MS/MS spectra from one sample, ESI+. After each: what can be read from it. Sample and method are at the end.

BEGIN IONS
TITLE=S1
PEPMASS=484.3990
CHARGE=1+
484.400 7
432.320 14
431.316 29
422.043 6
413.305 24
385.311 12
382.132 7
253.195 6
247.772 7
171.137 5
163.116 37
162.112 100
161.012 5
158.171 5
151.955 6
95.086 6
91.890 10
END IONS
By mass alone: 162.112 C7H16NO3+, 95.086 C7H11+. No confident formula. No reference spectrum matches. Observed at 250 s.

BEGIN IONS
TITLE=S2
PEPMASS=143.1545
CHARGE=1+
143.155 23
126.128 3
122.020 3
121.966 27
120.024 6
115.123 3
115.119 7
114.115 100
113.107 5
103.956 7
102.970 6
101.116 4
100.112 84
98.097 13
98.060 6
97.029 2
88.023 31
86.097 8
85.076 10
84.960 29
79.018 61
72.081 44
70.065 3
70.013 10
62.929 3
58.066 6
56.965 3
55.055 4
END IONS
Likely formula C8H18N2 ([M+H]+, ion C8H19N2+). Observed at 262 s.
Assigned peaks: 143.155 C8H19N2+ (precursor); 113.107 C6H13N2+ loss of C2H6; 100.112 C6H14N+ loss of C2H5N; 98.097 C6H12N+ loss of C2H7N; 86.097 C5H12N+ loss of C3H7N; 85.076 C4H9N2+ loss of C4H10; 72.081 C4H10N+ loss of C4H9N; 58.066 C3H8N+ loss of C5H11N

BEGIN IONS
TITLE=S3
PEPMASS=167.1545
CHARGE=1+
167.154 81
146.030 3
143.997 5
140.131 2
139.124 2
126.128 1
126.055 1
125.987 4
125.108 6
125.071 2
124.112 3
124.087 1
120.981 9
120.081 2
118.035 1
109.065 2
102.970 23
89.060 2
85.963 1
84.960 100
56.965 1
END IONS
Best ion formula, uncertain: C10H19N2+. The call may need more than this one scan. Some main peaks are unassigned, so the spectrum may be mixed. Observed at 250 s.

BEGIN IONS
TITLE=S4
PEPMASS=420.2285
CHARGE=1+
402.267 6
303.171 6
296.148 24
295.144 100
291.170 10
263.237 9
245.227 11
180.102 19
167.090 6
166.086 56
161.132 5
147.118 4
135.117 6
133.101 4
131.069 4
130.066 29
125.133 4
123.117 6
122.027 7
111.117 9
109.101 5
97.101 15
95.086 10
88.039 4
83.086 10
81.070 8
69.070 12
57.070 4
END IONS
Likely formula C25H29N3O3 ([M+H]+, ion C25H30N3O3+). Observed at 253 s.
Assigned peaks: 303.171 C17H23N2O3+; 295.144 C18H19N2O2+; 291.170 C16H23N2O3+; 180.102 C10H14NO2+; 166.086 C9H12NO2+; 161.132 C12H17+; 147.118 C11H15+; 135.117 C10H15+; 133.101 C10H13+; 130.066 C9H8N+; 125.133 C9H17+; 123.117 C9H15+; 111.117 C8H15+; 109.101 C8H13+; 97.101 C7H13+; 95.086 C7H11+; 88.039 C3H6NO2+; 83.086 C6H11+; 81.070 C6H9+; 69.070 C5H9+; 57.070 C4H9+

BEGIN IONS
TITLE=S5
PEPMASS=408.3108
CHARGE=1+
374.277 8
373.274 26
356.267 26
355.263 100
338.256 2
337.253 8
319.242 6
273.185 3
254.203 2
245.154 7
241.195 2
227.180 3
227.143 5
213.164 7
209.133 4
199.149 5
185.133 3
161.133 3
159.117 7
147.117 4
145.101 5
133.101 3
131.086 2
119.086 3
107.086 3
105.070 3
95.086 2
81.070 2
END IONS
Tentatively 7alpha-hydroxy-3-oxo-5beta-cholan-24-oate, CC(CCC(=O)O)C1CCC2C3C(O)CC4CC(=O)CCC4(C)C3CCC12C or a related isomer (C24H38O4, [M+NH4]+). Likely class: Steroids and steroid derivatives. Observed at 256 s.
Assigned peaks: 373.274 C24H37O3+ loss of H2O + NH3; 355.263 C24H35O2+ loss of 2 H2O + NH3; 337.253 C24H33O+ loss of H9NO3; 319.242 C24H31+ loss of H11NO4; 213.164 C16H21+; 199.149 C15H19+; 159.117 C12H15+; 145.101 C11H13+
Structure candidates for C24H38O4 [M+NH4]+, most likely first: 30% Apocholic acid, CC(CCC(=O)O)C1CCC2=C3CCC4CC(O)CCC4(C)C3CC(O)C21C; 12% 7alpha-hydroxy-3-oxo-5beta-cholan-24-oate, CC(CCC(=O)O)C1CCC2C3C(O)CC4CC(=O)CCC4(C)C3CCC12C; 58% not listed

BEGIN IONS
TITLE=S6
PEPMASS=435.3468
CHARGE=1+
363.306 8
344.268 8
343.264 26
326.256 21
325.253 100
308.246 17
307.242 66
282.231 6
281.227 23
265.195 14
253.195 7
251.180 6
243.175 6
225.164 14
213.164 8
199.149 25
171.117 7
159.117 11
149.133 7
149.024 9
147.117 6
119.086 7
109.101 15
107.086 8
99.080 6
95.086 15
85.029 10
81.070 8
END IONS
Best ion formula, uncertain: C27H47O4+. Some main peaks are unassigned, so the spectrum may be mixed. Observed at 264 s.

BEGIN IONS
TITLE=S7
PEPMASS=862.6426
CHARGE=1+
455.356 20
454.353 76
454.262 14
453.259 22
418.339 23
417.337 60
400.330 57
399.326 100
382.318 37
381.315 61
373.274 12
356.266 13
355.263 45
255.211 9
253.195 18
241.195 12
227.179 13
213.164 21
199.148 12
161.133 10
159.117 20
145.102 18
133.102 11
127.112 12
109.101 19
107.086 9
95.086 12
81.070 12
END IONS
By mass alone: 161.133 C12H17+, 159.117 C12H15+, 145.102 C11H13+, 133.102 C10H13+, 127.112 C8H15O+, 109.101 C8H13+, 107.086 C8H11+, 95.086 C7H11+, 81.070 C6H9+. No confident formula. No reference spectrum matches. Observed at 259 s.

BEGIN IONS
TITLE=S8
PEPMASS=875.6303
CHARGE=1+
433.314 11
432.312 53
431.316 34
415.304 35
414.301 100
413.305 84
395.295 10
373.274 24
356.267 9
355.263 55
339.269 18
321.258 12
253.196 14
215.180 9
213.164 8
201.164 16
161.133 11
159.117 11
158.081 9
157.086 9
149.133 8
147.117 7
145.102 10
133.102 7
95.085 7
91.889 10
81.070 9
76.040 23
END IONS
By mass alone: 161.133 C12H17+, 159.117 C12H15+, 158.081 C7H12NO3+, 157.086 C8H13O3+, 149.133 C11H17+, 147.117 C11H15+, 145.102 C11H13+, 133.102 C10H13+, 95.085 C7H11+, 81.070 C6H9+, 76.040 C2H6NO2+. No confident formula. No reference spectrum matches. Observed at 261 s.

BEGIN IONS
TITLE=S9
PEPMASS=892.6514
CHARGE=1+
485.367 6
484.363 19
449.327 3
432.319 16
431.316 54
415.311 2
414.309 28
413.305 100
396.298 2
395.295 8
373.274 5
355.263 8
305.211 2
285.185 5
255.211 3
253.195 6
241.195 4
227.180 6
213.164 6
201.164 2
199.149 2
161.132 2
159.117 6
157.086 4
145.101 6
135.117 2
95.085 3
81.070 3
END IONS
By mass alone: 159.117 C12H15+, 145.101 C11H13+. No confident formula. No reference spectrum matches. Observed at 259 s.

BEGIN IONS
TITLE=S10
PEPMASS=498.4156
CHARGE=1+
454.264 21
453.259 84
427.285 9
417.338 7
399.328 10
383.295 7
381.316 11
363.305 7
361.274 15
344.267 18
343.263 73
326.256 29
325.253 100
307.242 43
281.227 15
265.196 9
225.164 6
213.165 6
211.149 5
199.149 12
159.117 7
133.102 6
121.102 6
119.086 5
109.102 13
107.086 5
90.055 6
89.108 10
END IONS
By mass alone: 159.117 C12H15+, 133.102 C10H13+, 121.102 C9H13+, 119.086 C9H11+, 109.102 C8H13+, 107.086 C8H11+, 90.055 C3H8NO2+, 89.108 C4H13N2+. No confident formula. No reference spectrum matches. Observed at 263 s.

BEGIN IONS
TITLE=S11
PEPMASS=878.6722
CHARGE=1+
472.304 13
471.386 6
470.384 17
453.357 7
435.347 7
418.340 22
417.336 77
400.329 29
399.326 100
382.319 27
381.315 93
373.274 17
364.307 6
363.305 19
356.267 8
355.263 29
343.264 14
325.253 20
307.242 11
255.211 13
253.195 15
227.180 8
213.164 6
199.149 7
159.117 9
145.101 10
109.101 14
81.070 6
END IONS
By mass alone: 159.117 C12H15+, 145.101 C11H13+, 109.101 C8H13+, 81.070 C6H9+. No confident formula. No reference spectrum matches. Observed at 261 s.

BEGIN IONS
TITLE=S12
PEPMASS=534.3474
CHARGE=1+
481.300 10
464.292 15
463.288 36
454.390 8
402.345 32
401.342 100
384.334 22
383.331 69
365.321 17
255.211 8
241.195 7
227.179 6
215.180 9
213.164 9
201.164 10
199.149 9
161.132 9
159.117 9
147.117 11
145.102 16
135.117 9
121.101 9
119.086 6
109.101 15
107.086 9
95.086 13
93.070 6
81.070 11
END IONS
Likely formula C27H48O7S ([M+NH4]+, ion C27H52NO7S+). Observed at 271 s.

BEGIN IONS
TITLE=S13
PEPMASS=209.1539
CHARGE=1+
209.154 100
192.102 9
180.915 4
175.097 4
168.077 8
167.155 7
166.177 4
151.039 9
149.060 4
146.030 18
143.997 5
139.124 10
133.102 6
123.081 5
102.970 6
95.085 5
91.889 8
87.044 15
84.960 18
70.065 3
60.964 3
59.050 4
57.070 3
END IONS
By mass alone: 167.155 C10H19N2+, 139.124 C8H15N2+, 133.102 C10H13+, 123.081 C8H11O+, 95.085 C7H11+, 87.044 C4H7O2+, 59.050 C3H7O+, 57.070 C4H9+. No confident formula. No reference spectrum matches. Observed at 271 s.

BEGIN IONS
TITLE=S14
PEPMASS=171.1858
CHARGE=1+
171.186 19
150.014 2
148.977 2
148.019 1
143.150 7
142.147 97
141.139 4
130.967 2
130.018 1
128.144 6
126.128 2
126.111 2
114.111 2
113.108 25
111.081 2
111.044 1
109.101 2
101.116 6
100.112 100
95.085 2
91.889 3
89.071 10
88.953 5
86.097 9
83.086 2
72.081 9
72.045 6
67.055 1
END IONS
Likely formula C10H22N2 ([M+H]+, ion C10H23N2+). Observed at 266 s.
Assigned peaks: 171.186 C10H23N2+ (precursor); 128.144 C8H18N+ loss of C2H5N; 113.108 C6H13N2+ loss of C4H10; 100.112 C6H14N+ loss of C4H9N; 86.097 C5H12N+ loss of C5H11N; 72.081 C4H10N+ loss of C6H13N
Structure candidates for C10H22N2 [M+H]+, most likely first: 17% N,N,N',N'-tetraethylethene-1,2-diamine, CCN(C=CN(CC)CC)CC; 83% not listed

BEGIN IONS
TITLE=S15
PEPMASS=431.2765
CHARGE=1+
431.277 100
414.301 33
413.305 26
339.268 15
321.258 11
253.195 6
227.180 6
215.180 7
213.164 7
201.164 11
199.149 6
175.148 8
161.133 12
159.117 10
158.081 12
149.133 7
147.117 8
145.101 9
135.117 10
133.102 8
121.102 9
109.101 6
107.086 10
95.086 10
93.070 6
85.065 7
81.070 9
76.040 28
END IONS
Best ion formula, uncertain: C24H40NaO5+. Observed at 259 s.
Assigned peaks: 431.277 C24H40NaO5+ (precursor); 339.268 C24H35O+ loss of H5NaO4; 227.180 C17H23+; 215.180 C16H23+; 213.164 C16H21+; 201.164 C15H21+; 199.149 C15H19+; 175.148 C13H19+; 161.133 C12H17+; 159.117 C12H15+; 149.133 C11H17+; 147.117 C11H15+; 145.101 C11H13+; 135.117 C10H15+; 133.102 C10H13+; 121.102 C9H13+; 109.101 C8H13+; 107.086 C8H11+; 95.086 C7H11+; 93.070 C7H9+; 85.065 C5H9O+; 81.070 C6H9+

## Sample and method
Organism: Homo sapiens
Mass spectrometer: Q Exactive
Preparation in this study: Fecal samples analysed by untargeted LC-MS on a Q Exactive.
Clinical group: inflammatory bowel disease
Material: feces
Study: IBD Stool Samples Metabolomics
